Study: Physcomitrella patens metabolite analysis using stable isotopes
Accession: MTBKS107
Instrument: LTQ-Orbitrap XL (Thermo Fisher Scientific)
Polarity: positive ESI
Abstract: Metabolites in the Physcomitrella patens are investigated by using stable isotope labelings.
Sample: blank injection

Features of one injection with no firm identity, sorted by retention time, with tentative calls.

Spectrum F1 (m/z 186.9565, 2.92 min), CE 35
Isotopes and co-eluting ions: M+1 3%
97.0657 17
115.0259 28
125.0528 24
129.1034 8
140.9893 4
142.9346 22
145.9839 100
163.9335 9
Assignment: Likely inorganic or metal-containing ion. A better scan would help confirm this. (p = 0.78)

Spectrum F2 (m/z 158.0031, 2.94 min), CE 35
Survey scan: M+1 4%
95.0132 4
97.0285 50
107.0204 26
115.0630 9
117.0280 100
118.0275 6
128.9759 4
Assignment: Likely inorganic or metal-containing ion. A better scan would help confirm this. (p = 0.77)

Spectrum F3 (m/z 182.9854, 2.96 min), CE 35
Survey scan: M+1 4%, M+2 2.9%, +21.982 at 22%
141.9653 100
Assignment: Likely inorganic or metal-containing ion. (p = 0.65)

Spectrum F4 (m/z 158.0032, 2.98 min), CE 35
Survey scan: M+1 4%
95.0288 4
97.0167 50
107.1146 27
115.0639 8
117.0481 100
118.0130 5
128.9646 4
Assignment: Likely inorganic or metal-containing ion. A better scan would help confirm this. (p = 0.77)

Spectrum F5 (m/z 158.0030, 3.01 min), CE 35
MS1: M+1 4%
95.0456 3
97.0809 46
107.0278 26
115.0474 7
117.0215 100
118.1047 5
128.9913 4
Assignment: Likely inorganic or metal-containing ion. A better scan would help confirm this. (p = 0.77)

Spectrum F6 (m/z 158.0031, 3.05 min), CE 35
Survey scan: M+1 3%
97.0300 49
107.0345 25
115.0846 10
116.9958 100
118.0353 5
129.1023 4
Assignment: Likely inorganic or metal-containing ion. A better scan would help confirm this. (p = 0.76)

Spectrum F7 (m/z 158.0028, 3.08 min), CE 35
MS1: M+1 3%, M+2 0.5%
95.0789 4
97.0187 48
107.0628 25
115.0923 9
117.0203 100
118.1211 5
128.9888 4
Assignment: Likely inorganic or metal-containing ion. A better scan would help confirm this. (p = 0.78)

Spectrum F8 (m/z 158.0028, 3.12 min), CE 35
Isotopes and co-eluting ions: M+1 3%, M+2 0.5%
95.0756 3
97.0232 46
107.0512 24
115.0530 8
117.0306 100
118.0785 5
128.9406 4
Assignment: Likely inorganic or metal-containing ion. A better scan would help confirm this. (p = 0.78)

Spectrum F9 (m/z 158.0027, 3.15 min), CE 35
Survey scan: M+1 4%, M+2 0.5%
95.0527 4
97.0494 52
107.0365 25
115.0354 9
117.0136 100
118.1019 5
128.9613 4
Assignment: Likely inorganic or metal-containing ion. A better scan would help confirm this. (p = 0.76)

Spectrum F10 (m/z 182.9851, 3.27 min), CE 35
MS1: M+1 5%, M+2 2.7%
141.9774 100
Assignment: Likely inorganic or metal-containing ion. (p = 0.65)

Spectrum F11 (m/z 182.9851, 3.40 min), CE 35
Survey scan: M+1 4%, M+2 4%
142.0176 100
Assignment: Likely inorganic or metal-containing ion. A better scan would help confirm this. (p = 0.78)

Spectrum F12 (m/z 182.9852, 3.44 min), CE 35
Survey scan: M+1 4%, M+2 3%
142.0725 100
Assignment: Likely inorganic or metal-containing ion. A better scan would help confirm this. (p = 0.78)

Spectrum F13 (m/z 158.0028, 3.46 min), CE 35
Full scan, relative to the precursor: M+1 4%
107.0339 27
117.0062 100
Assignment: Likely inorganic or metal-containing ion. A better scan would help confirm this. (p = 0.78)

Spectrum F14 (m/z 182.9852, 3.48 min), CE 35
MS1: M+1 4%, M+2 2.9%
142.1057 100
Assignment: Likely inorganic or metal-containing ion. A better scan would help confirm this. (p = 0.78)

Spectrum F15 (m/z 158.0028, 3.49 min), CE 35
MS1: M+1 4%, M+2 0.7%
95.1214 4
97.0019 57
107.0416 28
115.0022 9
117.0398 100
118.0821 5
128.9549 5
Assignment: Likely inorganic or metal-containing ion. A better scan would help confirm this. (p = 0.78)

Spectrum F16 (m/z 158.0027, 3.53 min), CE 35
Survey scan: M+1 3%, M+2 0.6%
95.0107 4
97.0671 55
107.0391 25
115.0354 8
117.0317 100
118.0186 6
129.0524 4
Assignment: Likely inorganic or metal-containing ion. A better scan would help confirm this. (p = 0.76)

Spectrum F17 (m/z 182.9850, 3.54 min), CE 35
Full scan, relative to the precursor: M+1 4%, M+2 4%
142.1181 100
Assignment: Likely inorganic or metal-containing ion. A better scan would help confirm this. (p = 0.78)

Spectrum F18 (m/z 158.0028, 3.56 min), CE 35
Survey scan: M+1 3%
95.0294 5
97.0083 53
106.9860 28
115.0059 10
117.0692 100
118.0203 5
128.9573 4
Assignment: Likely inorganic or metal-containing ion. A better scan would help confirm this. (p = 0.74)

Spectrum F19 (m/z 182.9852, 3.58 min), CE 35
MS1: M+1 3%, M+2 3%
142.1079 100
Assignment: Likely inorganic or metal-containing ion. A better scan would help confirm this. (p = 0.78)
